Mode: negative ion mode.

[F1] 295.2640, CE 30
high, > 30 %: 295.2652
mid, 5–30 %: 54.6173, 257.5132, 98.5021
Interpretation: Tentative composition C19H35O2-. This ion alone may not settle the call. The spectrum may be mixed. Retention 11.1 min.

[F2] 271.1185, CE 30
high, > 30 %: 271.1196 [C13H19O6- (precursor)], 59.0139 [C2H3O2-], 87.0089 [C3H3O3-], 122.9391, 57.0349 [C3H5O-], 183.1035 [C10H15O3- (loss of C3H4O3)], 203.0671
mid, 5–30 %: 227.1281 [C12H19O4- (loss of CO2)], 82.0586
Interpretation: Tentative composition C13H19O6-. The spectrum may be mixed. Retention 11.1 min.

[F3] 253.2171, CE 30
high, > 30 %: 253.2166 [C16H29O2- (precursor)], 209.1542 [C13H21O2- (loss of C3H8)]
mid, 5–30 %: 200.3475, 92.3355, 107.3518, 72.7264, 108.7421
Interpretation: Ion C16H29O2-, likely [M-H]- of C16H30O2; structure open. This scan alone may not settle the call. The spectrum may be mixed. Retention 11.1 min.

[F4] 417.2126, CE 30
high, > 30 %: 59.0138 [C2H3O2-]
mid, 5–30 %: 87.0091 [C3H3O3-], 370.5820, 57.0348 [C3H5O-]
Interpretation: Ion formula C20H33O9-; adduct and structure open. The spectrum may be mixed. Retention 11.1 min.

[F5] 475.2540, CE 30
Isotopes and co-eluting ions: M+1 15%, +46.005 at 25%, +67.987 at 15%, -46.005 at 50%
high, > 30 %: 59.0139 [C2H3O2-], 99.0449 [C5H7O2-], 244.9768
mid, 5–30 %: 53.9681, 119.8506
Interpretation: Ion formula C23H39O10-; adduct and structure open. This scan alone may not settle the call. Retention 11.1 min.

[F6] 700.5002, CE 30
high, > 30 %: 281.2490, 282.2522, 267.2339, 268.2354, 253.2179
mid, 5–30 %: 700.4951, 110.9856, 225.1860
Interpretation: Ion formula C39H72O8P-; adduct and structure open. What was isolated is the M+1 isotope of that ion. The spectrum may be mixed. Retention 11.1 min.

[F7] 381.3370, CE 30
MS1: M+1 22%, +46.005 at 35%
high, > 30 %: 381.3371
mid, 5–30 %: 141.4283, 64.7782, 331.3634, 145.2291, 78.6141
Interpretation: Tentative composition C24H45O3-. This scan alone may not settle the call. Retention 11.1 min.

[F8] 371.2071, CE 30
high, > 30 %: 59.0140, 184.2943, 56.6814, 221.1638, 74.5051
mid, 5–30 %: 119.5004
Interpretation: Ion formula C19H31O7-; adduct and structure open. This scan alone may not settle the call. Much of the strong signal is not assigned to this ion. The spectrum may be mixed. Retention 11.1 min.

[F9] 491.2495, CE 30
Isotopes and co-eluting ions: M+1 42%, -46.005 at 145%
high, > 30 %: 59.0138 [C2H3O2-], 97.0653 [C6H9O-], 95.0848, 103.2037
Interpretation: Tentative composition C23H39O11-. This scan alone may not settle the call. Retention 11.1 min.

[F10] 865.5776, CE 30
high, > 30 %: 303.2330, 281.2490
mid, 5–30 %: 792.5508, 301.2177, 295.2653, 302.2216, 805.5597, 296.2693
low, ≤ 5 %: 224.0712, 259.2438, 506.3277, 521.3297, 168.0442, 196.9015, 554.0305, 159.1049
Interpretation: Tentative composition C48H83NO10P-. Retention 11.1 min.

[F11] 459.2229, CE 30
high, > 30 %: 59.0138 [C2H3O2-], 459.2297
mid, 5–30 %: 175.5535, 181.3930, 67.5585, 95.6065, 115.7774, 225.1865 [C14H25O2-]
Interpretation: Tentative composition C22H35O10-. This ion alone may not settle the call. The spectrum may be mixed. Retention 11.1 min.

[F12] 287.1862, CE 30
high, > 30 %: 59.0138 [C2H3O2-]
mid, 5–30 %: 227.9725, 203.9738
low, ≤ 5 %: 228.9812, 87.0088, 287.1865 [C15H27O5- (precursor)], 57.0347, 68.0315
Interpretation: Tentative composition C15H27O5-. This ion alone may not settle the call. The spectrum may be mixed. Retention 11.1 min.

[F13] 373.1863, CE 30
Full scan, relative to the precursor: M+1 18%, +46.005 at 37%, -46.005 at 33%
high, > 30 %: 59.0139 [C2H3O2-], 87.0088 [C3H3O3-]
mid, 5–30 %: 170.7468, 94.1633, 206.1342, 184.6411
Interpretation: Ion formula C18H29O8-; adduct and structure open. Retention 11.1 min.

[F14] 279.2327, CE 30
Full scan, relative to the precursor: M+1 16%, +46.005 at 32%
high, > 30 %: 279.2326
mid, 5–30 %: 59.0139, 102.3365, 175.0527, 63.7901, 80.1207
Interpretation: Tentative composition C18H31O2-. This scan alone may not settle the call. Retention 11.1 min.

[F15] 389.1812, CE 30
high, > 30 %: 59.0138 [C2H3O2-]
mid, 5–30 %: 93.4000, 119.0185, 233.6578
Interpretation: Ion formula C18H29O9-; adduct and structure open. This scan alone may not settle the call. The spectrum may be mixed. Retention 11.1 min.

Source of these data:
Acquired on: Thermo Orbitrap ID-X Tribrid
Study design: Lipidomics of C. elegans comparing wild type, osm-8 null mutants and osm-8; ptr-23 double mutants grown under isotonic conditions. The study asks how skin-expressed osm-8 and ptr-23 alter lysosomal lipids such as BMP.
Run type: pooled QC
Method: negative mode lipidomics, C18
Run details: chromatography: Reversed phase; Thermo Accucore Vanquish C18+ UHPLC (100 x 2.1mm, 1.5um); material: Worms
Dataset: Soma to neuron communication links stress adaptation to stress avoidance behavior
